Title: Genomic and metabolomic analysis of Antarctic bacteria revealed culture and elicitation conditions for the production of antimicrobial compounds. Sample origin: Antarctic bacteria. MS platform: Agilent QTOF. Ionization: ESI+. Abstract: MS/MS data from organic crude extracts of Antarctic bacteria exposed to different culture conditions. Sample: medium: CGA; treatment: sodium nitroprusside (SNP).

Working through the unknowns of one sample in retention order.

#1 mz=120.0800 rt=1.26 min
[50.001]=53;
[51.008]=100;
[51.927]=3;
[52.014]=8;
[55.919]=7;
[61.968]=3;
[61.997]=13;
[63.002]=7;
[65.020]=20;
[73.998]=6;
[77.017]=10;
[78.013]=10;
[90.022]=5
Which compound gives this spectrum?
Composition C8H10N+; not identified further. A better scan would help confirm this. Much of the strong signal is not assigned to this ion.

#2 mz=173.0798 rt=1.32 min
[51.021]=49 [C4H3+];
[51.940]=19;
[52.018]=20;
[53.041]=21;
[63.023]=38 [C5H3+];
[65.039]=48 [C5H5+];
[74.012]=19;
[77.038]=100 [C6H5+];
[79.052]=37 [C6H7+];
[91.054]=69 [C7H7+];
[92.058]=17;
[104.051]=20;
[115.056]=61;
[130.061]=27
What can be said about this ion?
Likely formula C8H12O4 ([M+H]+, ion C8H13O4+). A better scan would help confirm this. (p = 0.83).
Chance of each structure for C8H12O4 [M+H]+: 0.21 1,4-Cyclohexanedicarboxylic acid, O=C(O)C1CCC(C(=O)O)CC1 | 0.04 O=C1CC2C(CC(O)C2CO)O1 | 0.03 O=C1CC2C(O)CC(O)C2CO1 | 0.72 other

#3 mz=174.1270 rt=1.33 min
[51.023]=96 [C4H3+];
[63.022]=36 [C5H3+];
[65.037]=74 [C5H5+];
[72.933]=27;
[75.025]=23;
[76.027]=17;
[77.038]=100 [C6H5+];
[78.041]=25;
[89.037]=56 [C7H5+];
[90.045]=18;
[91.053]=33 [C7H7+];
[103.051]=12;
[115.053]=40 [C9H7+];
[130.064]=21 [C9H8N+]
What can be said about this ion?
Tentatively 2,2,4-Trimethyl-1,2-dihydroquinoline, CC1=CC(C)(C)Nc2ccccc21 (C12H15N, [M+H]+). (p = 0.55).
Chance of each structure for C12H15N [M+H]+: 0.55 2,2,4-Trimethyl-1,2-dihydroquinoline, CC1=CC(C)(C)Nc2ccccc21 | 0.45 other

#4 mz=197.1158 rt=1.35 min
[51.022]=76 [C4H3+];
[51.938]=7;
[54.044]=4;
[55.017]=15 [C3H3O+];
[63.024]=11 [C5H3+];
[65.038]=66 [C5H5+];
[68.994]=10;
[77.037]=100 [C6H5+];
[78.040]=5;
[79.053]=11 [C6H7+];
[91.053]=22 [C7H7+];
[114.044]=7;
[115.055]=14 [C9H7+];
[179.077]=4
Annotation?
Likely formula C11H16O3 ([M+H]+, ion C11H17O3+). (p = 0.83)

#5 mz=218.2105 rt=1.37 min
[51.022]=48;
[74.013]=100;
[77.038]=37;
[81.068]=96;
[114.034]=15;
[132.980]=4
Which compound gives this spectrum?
Best ion formula, uncertain: C12H28NO2+. A better scan would help confirm this. Much of the strong signal is not assigned to this ion.

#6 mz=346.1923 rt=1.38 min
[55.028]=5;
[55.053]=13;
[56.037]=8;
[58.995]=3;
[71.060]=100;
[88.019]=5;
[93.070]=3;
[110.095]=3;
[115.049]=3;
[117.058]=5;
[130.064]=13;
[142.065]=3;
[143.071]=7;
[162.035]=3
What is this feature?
Fragments with one fitting formula: 71.060 C3H7N2+, 55.053 C4H7+, 55.028 C2H3N2+. Ranked ion formulas (unconfirmed): C19H25FN3O2+, score 0.10. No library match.

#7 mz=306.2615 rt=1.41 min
[56.014]=16 [C2H2NO+];
[56.048]=35 [C3H6N+];
[57.071]=17 [C4H9+];
[58.064]=100 [C3H8N+];
[59.065]=26;
[65.038]=22 [C5H5+];
[68.048]=17 [C4H6N+];
[70.065]=40 [C4H8N+];
[82.066]=14 [C5H8N+];
[84.045]=59 [C4H6NO+];
[89.077]=16;
[91.053]=17 [C7H7+];
[96.081]=14 [C6H10N+];
[205.067]=12
Identity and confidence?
Best ion formula, uncertain: C16H36NO4+. A better scan would help confirm this. (p = 0.68).
Chance of each structure for C16H35NO4 [M+H]+: 0.10 2-[2-[2-(2-hydroxyethoxy)ethyl-octylamino]ethoxy]ethanol, CCCCCCCCN(CCOCCO)CCOCCO | 0.90 other

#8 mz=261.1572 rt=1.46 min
[55.053]=10 [C4H7+];
[58.028]=8 [C2H4NO+];
[77.038]=100 [C6H5+];
[85.042]=22;
[91.053]=16 [C7H7+];
[92.054]=9;
[103.051]=24 [C3H7N2O2+];
[107.069]=7;
[117.055]=10;
[120.078]=9;
[132.083]=10;
[167.060]=10;
[168.067]=8;
[221.085]=7
Annotation?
Likely formula C15H20N2O2 ([M+H]+, ion C15H21N2O2+). A better scan would help confirm this. (p = 0.75)

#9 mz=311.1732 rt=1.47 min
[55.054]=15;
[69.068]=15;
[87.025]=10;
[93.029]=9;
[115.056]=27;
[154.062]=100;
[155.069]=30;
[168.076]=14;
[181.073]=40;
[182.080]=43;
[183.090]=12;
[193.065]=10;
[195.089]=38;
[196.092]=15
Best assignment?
Best ion formula, uncertain: C19H23N2O2+. A better scan would help confirm this. Much of the strong signal is not assigned to this ion.

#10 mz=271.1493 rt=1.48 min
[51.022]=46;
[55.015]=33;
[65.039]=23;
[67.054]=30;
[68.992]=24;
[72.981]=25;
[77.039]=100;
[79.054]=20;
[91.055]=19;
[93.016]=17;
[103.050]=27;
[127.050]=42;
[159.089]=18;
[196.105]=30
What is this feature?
Fragments with one fitting formula: 77.039 C6H5+, 65.039 C5H5+. Formula: undetermined. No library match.

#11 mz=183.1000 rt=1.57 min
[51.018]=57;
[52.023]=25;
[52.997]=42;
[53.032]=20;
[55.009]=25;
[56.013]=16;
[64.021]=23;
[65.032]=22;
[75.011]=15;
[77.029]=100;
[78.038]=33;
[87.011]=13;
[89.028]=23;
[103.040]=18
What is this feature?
Composition C10H15O3+; not identified further. A better scan would help confirm this. Much of the strong signal is not assigned to this ion.

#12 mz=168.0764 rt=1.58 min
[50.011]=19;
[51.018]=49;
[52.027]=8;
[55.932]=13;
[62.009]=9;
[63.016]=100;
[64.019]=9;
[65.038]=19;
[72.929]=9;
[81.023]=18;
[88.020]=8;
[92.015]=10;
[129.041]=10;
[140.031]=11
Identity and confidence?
Best ion formula, uncertain: C7H10N3O2+. A better scan would help confirm this. Much of the strong signal is not assigned to this ion.

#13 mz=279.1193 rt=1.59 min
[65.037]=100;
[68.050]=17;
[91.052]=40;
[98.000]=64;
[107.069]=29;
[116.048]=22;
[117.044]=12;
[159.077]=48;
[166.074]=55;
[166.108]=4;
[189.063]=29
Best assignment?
Fragments with one fitting formula: 107.069 C4H11O3+, 68.050 C4H6N+. Formula: undetermined. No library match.

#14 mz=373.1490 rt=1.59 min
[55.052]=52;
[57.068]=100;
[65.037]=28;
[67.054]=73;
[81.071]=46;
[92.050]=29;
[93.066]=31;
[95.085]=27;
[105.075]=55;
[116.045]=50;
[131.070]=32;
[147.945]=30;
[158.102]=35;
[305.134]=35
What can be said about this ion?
Fragments with one fitting formula: 92.050 C6H6N+, 81.071 C6H9+, 57.068 C4H9+. Formula: undetermined. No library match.

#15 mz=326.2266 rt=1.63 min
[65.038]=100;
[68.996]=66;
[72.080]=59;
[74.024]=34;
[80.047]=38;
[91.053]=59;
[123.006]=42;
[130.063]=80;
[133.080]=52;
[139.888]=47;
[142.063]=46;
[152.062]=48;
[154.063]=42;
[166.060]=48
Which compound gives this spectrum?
Fragments with one fitting formula: 74.024 C2H4NO2+, 72.080 C4H10N+. Formula: undetermined. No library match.

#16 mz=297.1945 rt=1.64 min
[51.023]=25 [C4H3+];
[65.037]=100 [C5H5+];
[77.038]=72 [C6H5+];
[80.049]=37 [C5H6N+];
[91.054]=37 [C7H7+];
[93.056]=26;
[107.061]=21 [C6H7N2+];
[115.053]=24 [C9H7+];
[140.047]=39;
[143.069]=24;
[154.062]=25;
[166.063]=27 [C12H8N+];
[167.073]=80;
[168.077]=31
What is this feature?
Likely formula C19H24N2O ([M+H]+, ion C19H25N2O+). (p = 0.90)

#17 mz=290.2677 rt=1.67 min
[55.053]=43 [C4H7+];
[56.055]=45;
[57.069]=100 [C4H9+];
[58.063]=25;
[69.071]=18 [C5H9+];
[70.063]=79 [C4H8N+];
[71.068]=14;
[83.070]=52;
[154.079]=9;
[203.061]=26
What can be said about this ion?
Composition C16H36NO3+; not identified further. A better scan would help confirm this. (p = 0.95).
Chance of each structure for C16H35NO3 [M+H]+: 0.18 2-[decyl-[2-(2-hydroxyethoxy)ethyl]amino]ethanol, CCCCCCCCCCN(CCO)CCOCCO | 0.07 2-[2-decoxyethyl(2-hydroxyethyl)amino]ethanol, CCCCCCCCCCOCCN(CCO)CCO | 0.75 other

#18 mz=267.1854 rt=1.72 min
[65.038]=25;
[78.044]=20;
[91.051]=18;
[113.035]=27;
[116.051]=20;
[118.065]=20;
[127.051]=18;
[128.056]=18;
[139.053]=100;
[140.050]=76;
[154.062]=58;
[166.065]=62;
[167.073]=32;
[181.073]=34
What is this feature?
Reads as calcium adduct ion (CaC14H29NO+). (p = 0.55)

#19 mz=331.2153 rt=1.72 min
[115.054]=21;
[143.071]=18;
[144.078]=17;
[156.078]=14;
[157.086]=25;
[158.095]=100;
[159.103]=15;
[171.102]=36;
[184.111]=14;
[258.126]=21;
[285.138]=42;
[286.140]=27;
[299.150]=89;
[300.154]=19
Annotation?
Best ion formula, uncertain: C23H27N2+. A better scan would help confirm this. Much of the strong signal is not assigned to this ion.

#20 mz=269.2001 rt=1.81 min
[63.021]=8 [C5H3+];
[65.038]=18 [C5H5+];
[66.045]=10;
[80.049]=100 [C5H6N+];
[92.052]=10;
[93.058]=23;
[106.053]=10;
[107.060]=67 [C6H7N2+];
[118.060]=10;
[128.061]=8;
[140.053]=13;
[166.062]=18;
[167.068]=13;
[168.075]=9
Best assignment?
Likely 6PPD, CC(C)CC(C)Nc1ccc(Nc2ccccc2)cc1 (C18H24N2, [M+H]+). Class: Organonitrogen compounds. (p = 0.86).
Chance of each structure for C18H24N2 [M+H]+: 0.86 6PPD, CC(C)CC(C)Nc1ccc(Nc2ccccc2)cc1 | 0.04 4-N-hexan-2-yl-1-N-phenylbenzene-1,4-diamine, CCCCC(C)Nc1ccc(Nc2ccccc2)cc1 | 0.10 other

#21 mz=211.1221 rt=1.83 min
[51.023]=70 [C4H3+];
[63.022]=26 [C5H3+];
[65.039]=45 [C5H5+];
[66.045]=31;
[77.040]=100 [C6H5+];
[91.054]=70 [C7H7+];
[92.053]=26;
[115.050]=53;
[117.056]=33;
[139.054]=48 [C11H7+];
[140.052]=34;
[166.063]=18 [C12H8N+];
[167.070]=33;
[168.075]=21
Best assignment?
Likely formula C14H14N2 ([M+H]+, ion C14H15N2+). (p = 0.87).
Chance of each structure for C14H14N2 [M+H]+: 0.07 N,N-diphenylaziridin-1-amine, c1ccc(N(c2ccccc2)N2CC2)cc1 | 0.05 2-ethenyl-1,1-diphenylhydrazine, C=CNN(c1ccccc1)c1ccccc1 | 0.88 other

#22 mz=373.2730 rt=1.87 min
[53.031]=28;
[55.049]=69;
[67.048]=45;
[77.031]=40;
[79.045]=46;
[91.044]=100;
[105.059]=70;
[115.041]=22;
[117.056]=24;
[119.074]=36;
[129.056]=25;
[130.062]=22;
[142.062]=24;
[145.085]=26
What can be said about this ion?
Composition C24H37O3+; not identified further. A better scan would help confirm this. Much of the strong signal is not assigned to this ion.

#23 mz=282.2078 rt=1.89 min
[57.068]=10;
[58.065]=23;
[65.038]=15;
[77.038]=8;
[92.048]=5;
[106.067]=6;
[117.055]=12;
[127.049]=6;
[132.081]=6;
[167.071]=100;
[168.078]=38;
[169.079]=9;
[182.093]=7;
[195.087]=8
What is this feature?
Reads as siloxane background ion. A better scan would help confirm this. (p = 0.93)

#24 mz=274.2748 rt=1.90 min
[53.038]=4;
[55.040]=35;
[55.053]=24 [C4H7+];
[56.048]=47 [C3H6N+];
[57.069]=100 [C4H9+];
[58.065]=6 [C3H8N+];
[67.053]=10 [C5H7+];
[68.046]=31;
[69.067]=5;
[70.065]=68 [C4H8N+];
[71.067]=6;
[190.062]=5;
[199.971]=5;
[271.939]=15
Which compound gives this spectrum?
[M+H]+ of C16H35NO2; probably Lauryldiethanolamine, CCCCCCCCCCCCN(CCO)CCO or a near isomer. Class: Organonitrogen compounds. (p = 0.83).
Chance of each structure for C16H35NO2 [M+H]+: 0.83 Lauryldiethanolamine, CCCCCCCCCCCCN(CCO)CCO | 0.17 other

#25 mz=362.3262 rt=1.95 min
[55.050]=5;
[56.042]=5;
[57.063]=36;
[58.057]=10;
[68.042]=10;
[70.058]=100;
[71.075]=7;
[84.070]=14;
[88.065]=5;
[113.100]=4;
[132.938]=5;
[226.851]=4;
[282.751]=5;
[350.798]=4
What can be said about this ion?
Composition C20H44NO4+; not identified further. A better scan would help confirm this. Much of the strong signal is not assigned to this ion.

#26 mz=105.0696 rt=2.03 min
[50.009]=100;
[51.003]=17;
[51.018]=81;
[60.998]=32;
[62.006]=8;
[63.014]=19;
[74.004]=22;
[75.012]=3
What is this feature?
Composition C8H9+; not identified further. Much of the strong signal is not assigned to this ion.

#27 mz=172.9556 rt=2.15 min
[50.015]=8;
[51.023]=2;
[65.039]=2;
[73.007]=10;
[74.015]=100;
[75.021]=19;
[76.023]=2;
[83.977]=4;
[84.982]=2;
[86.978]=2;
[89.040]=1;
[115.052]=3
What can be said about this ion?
Reads as inorganic or metal-containing ion. A better scan would help confirm this. (p = 0.78)

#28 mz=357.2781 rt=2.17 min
[55.054]=100 [C4H7+];
[67.054]=60 [C5H7+];
[69.069]=25 [C5H9+];
[77.038]=35 [C6H5+];
[79.053]=61 [C6H7+];
[81.069]=70 [C6H9+];
[85.064]=11 [C5H9O+];
[91.054]=91 [C7H7+];
[93.069]=50 [C7H9+];
[105.069]=66 [C8H9+];
[107.084]=13 [C8H11+];
[119.084]=16 [C9H11+];
[121.098]=11;
[129.069]=12 [C10H9+]
Best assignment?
Best ion formula, uncertain: C24H37O2+. (p = 0.56)

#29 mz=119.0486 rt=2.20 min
[50.014]=47;
[51.022]=100 [C4H3+];
[52.025]=25;
[61.007]=77;
[62.013]=74;
[63.019]=43;
[65.038]=2;
[67.027]=25;
[75.020]=13
Identity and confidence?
Likely formula C8H6O ([M+H]+, ion C8H7O+). A better scan would help confirm this. (p = 0.73)
